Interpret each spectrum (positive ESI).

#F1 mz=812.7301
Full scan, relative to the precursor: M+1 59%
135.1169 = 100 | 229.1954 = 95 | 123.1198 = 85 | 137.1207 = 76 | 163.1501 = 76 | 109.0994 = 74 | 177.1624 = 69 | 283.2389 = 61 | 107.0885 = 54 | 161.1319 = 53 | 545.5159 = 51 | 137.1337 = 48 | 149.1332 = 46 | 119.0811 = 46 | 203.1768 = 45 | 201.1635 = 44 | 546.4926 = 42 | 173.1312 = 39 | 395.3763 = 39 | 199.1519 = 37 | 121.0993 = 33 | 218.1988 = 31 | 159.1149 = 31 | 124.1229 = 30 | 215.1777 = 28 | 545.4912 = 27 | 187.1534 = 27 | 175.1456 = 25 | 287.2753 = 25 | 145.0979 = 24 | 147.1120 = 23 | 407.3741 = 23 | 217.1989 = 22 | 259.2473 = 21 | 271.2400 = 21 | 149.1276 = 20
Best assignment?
Low-mass fragments fit 149.1332 C11H17+, 149.1276 C6H17N2O2+, 147.1120 C6H15N2O2+. RT 503 s. Collision energy 20.

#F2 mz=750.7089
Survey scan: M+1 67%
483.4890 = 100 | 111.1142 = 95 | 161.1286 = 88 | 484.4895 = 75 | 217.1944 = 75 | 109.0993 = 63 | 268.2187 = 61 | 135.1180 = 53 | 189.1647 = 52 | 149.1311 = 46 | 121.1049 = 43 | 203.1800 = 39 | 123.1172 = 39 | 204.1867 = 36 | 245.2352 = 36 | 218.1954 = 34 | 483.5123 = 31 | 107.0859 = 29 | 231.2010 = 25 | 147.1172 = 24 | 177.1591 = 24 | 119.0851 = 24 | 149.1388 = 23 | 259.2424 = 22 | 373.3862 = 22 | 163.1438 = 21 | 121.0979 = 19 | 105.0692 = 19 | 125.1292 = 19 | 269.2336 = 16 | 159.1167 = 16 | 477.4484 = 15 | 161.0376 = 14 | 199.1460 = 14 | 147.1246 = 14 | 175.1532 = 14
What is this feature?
Ion formula probably C51H92NO2+. RT 526 s. Collision energy 20.
Annotated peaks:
484.4895 = C34H62N+
483.5123 = C32H67O2+
483.4890 = C35H63+
477.4484 = C35H57+
259.2424 = C19H31+
217.1944 = C16H25+
203.1800 = C15H23+
189.1647 = C14H21+
159.1167 = C12H15+
149.1311 = C11H17+
147.1172 = C11H15+
123.1172 = C9H15+
119.0851 = C9H11+
107.0859 = C8H11+
105.0692 = C8H9+

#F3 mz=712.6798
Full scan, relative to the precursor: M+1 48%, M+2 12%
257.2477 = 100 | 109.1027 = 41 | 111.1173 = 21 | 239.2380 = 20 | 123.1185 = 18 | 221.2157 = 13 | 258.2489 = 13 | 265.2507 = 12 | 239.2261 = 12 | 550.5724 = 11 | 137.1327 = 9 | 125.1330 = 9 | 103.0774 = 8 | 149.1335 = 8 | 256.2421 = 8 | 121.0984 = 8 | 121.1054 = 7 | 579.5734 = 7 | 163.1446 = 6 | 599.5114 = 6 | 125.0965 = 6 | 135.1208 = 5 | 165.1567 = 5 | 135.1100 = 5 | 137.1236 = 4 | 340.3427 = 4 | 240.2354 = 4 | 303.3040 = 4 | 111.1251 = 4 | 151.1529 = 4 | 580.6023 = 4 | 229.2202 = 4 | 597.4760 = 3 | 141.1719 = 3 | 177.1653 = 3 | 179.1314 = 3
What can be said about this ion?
Ion formula probably C44H90NO5+. This scan alone may not settle the call. RT 527 s. Collision energy 20.
Annotated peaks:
303.3040 = C22H39+
265.2507 = C18H33O+
257.2477 = C16H33O2+
239.2380 = C16H31O+
149.1335 = C11H17+
137.1327 = C10H17+
125.1330 = C9H17+
125.0965 = C8H13O+
111.1173 = C8H15+

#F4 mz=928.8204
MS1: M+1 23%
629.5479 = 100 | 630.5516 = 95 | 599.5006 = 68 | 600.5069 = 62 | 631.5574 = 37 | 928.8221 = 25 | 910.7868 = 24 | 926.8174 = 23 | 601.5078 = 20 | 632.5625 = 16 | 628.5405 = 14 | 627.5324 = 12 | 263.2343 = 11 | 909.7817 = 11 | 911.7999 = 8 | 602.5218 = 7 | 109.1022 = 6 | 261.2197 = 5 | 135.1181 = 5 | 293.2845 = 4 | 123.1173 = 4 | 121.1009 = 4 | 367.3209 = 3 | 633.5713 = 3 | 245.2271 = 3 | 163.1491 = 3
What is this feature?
Ion formula C59H108NO6+; adduct and structure open. Likely class: Glycerolipids. The selected precursor is its M+2 isotope peak. RT 528 s. Collision energy 20.

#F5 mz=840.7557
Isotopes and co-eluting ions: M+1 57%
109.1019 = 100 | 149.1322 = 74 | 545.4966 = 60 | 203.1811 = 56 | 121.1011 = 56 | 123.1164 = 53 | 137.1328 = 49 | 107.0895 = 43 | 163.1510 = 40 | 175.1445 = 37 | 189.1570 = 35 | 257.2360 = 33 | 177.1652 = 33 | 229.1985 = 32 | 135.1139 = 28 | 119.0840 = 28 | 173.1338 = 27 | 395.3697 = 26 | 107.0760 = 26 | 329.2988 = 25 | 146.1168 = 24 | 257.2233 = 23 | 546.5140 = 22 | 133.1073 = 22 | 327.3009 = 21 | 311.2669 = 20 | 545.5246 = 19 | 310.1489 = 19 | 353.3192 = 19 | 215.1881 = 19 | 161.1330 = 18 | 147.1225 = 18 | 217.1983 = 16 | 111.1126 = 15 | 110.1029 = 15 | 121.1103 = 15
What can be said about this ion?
Low-mass fragments fit 161.1330 C12H17+, 149.1322 C11H17+, 137.1328 C10H17+, 123.1164 C9H15+, 109.1019 C8H13+. RT 530 s. Collision energy 20.

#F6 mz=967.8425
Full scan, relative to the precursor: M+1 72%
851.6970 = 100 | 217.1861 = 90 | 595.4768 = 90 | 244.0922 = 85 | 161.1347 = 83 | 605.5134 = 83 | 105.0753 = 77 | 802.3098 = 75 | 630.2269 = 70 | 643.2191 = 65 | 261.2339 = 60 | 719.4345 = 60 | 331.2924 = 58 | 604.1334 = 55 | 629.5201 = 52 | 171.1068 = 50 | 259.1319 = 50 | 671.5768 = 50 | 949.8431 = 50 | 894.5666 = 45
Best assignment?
Ion formula C61H111N2O6+; adduct and structure open. Another ion of the same compound would help confirm this. RT 530 s. Collision energy 20.

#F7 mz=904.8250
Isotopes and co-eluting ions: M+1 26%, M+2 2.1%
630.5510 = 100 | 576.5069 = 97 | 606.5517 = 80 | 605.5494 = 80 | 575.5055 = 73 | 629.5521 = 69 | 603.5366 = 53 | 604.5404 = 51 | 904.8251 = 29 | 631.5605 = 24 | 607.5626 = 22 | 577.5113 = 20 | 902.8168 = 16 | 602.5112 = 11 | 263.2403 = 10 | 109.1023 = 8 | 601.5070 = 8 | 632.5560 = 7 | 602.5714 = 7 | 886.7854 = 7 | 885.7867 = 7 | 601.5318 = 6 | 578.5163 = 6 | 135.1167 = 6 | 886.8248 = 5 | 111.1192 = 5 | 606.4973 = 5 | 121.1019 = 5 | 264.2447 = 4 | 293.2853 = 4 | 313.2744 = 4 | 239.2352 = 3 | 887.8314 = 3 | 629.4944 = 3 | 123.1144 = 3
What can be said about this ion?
Ion formula probably C57H108NO6+. Likely class: Glycerolipids. The selected precursor is its M+2 isotope peak. RT 544 s. Collision energy 20.

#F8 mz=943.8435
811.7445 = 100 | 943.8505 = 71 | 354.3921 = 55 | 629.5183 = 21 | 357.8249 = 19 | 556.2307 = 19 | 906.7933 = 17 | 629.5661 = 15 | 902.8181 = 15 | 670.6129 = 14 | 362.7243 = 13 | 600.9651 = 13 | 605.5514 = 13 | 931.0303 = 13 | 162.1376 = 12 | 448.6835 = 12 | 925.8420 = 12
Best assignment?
Ion formula C59H111N2O6+; adduct and structure open. Another ion of the same compound would help confirm this. RT 545 s. Collision energy 20.

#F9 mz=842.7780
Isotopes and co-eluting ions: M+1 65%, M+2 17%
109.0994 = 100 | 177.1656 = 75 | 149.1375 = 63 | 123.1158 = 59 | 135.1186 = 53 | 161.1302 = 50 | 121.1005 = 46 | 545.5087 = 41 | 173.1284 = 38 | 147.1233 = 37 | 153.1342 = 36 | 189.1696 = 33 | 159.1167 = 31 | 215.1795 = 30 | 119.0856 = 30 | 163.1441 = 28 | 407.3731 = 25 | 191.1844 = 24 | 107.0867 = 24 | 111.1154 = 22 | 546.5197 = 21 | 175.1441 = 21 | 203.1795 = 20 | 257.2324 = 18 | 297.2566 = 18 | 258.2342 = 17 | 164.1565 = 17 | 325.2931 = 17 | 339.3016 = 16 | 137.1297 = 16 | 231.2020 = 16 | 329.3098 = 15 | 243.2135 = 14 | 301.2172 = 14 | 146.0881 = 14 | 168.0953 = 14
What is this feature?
Low-mass fragments fit 159.1167 C12H15+, 147.1233 C5H15N4O+, 119.0856 C9H11+, 111.1154 C8H15+, 107.0867 C8H11+. RT 550 s. Collision energy 20.

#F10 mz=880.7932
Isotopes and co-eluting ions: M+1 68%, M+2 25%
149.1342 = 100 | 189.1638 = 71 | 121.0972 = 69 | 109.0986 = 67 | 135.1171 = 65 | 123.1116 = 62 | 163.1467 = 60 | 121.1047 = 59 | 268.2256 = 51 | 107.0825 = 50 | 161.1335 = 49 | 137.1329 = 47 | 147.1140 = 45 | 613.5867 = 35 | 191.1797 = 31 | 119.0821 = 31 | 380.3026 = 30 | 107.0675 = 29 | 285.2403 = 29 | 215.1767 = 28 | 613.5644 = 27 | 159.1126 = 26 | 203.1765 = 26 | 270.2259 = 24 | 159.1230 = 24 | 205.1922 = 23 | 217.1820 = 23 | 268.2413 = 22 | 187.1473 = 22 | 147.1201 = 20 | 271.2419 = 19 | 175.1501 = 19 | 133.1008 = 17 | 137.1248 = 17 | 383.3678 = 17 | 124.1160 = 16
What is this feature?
Low-mass fragments fit 161.1335 C12H17+, 159.1230 C6H15N4O+, 137.1329 C10H17+, 133.1008 C10H13+. RT 551 s. Collision energy 20.

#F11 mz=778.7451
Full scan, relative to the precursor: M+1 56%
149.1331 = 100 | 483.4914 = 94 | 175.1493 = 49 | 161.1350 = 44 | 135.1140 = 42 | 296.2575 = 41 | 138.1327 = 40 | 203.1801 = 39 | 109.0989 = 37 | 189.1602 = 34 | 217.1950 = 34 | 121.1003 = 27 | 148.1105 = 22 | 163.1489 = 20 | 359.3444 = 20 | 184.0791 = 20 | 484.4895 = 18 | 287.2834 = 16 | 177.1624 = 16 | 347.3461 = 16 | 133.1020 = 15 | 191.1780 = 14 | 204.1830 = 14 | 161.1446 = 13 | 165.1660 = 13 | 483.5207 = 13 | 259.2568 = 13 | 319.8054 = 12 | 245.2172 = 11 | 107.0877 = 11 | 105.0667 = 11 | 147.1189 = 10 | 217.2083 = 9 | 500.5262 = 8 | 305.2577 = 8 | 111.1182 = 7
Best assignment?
Low-mass fragments fit 163.1489 C12H19+, 149.1331 C11H17+, 133.1020 C10H13+. RT 554 s. Collision energy 20.

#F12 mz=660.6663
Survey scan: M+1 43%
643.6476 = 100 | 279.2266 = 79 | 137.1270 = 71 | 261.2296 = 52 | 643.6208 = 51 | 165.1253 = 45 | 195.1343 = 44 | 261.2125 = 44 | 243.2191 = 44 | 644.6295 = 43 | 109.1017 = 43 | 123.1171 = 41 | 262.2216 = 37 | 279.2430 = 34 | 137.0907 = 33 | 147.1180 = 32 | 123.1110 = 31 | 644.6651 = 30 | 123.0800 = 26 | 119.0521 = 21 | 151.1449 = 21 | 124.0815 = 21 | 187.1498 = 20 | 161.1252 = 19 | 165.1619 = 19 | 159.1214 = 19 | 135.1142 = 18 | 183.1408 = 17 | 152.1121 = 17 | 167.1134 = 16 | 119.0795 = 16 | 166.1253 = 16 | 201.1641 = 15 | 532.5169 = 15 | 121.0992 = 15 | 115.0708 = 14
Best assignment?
Low-mass fragments fit 123.1171 C9H15+, 109.1017 C8H13+. RT 554 s. Collision energy 20.

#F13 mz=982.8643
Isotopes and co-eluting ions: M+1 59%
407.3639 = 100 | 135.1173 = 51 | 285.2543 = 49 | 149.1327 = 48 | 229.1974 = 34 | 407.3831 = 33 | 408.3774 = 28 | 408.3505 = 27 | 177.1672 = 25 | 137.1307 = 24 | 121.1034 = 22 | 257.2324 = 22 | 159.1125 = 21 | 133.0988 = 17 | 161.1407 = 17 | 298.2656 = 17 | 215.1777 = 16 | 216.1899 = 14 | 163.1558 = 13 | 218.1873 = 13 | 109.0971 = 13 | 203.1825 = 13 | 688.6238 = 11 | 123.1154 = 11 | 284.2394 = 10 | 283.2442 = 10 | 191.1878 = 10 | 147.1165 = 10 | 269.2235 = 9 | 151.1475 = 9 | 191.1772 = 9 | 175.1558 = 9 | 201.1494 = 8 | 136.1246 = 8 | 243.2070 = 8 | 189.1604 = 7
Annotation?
Low-mass fragments fit 163.1558 C6H19N4O+, 161.1407 C6H17N4O+, 149.1327 C11H17+, 147.1165 C11H15+. RT 556 s. Collision energy 20.

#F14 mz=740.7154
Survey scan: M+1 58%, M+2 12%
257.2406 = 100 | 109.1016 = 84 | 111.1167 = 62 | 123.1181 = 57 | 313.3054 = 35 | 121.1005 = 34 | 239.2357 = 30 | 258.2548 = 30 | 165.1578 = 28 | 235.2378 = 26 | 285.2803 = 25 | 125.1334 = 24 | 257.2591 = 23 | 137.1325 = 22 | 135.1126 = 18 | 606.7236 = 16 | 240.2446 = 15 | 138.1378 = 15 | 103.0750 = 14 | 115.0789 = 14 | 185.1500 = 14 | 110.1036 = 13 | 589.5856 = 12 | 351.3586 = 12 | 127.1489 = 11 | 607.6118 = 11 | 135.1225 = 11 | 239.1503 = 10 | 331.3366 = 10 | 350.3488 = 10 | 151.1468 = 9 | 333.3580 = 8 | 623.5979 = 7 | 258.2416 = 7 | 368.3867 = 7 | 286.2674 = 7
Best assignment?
Ion formula probably C46H94NO5+. This scan alone may not settle the call. RT 558 s. Collision energy 20.

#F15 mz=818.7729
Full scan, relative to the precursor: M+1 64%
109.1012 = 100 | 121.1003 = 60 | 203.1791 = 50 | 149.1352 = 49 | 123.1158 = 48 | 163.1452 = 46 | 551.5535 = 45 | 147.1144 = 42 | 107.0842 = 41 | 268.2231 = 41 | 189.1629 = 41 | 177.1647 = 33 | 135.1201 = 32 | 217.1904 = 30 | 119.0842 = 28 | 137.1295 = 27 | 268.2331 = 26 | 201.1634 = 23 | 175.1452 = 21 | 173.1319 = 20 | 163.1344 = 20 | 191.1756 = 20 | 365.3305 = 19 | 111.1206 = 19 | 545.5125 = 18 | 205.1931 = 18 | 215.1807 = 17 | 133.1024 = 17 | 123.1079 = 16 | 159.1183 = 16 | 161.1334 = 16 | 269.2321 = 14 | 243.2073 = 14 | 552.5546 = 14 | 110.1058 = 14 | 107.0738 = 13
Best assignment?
Low-mass fragments fit 161.1334 C12H17+, 133.1024 C10H13+, 109.1012 C8H13+. RT 569 s. Collision energy 20.

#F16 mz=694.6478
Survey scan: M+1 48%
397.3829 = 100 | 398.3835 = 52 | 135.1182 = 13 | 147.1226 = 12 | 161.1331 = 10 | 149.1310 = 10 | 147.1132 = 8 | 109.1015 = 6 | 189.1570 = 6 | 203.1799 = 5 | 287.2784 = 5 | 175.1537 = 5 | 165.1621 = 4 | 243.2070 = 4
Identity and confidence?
Tentatively SE 29:1/18:2, CCCCCC=CCC=CCCCCCCCC(=O)OC1CCC2(C)C(=CCC3C2CCC2(C)C(C(C)CCC(CC)C(C)C)CCC32)C1 or a related isomer (C47H80O2, [M+NH4]+). Likely class: Steroids and steroid derivatives. This scan alone may not settle the call. RT 571 s. Collision energy 20.
Structure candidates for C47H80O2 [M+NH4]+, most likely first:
SE 29:1/18:2, CCCCCC=CCC=CCCCCCCCC(=O)OC1CCC2(C)C(=CCC3C2CCC2(C)C(C(C)CCC(CC)C(C)C)CCC32)C1, p=0.51
none of these, p=0.49
Annotated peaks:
397.3829 = C29H49+
203.1799 = C15H23+
161.1331 = C12H17+
109.1015 = C8H13+

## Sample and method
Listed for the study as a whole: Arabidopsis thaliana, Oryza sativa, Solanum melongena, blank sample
Instrument: Waters XEVO-G2QTOF
Dataset: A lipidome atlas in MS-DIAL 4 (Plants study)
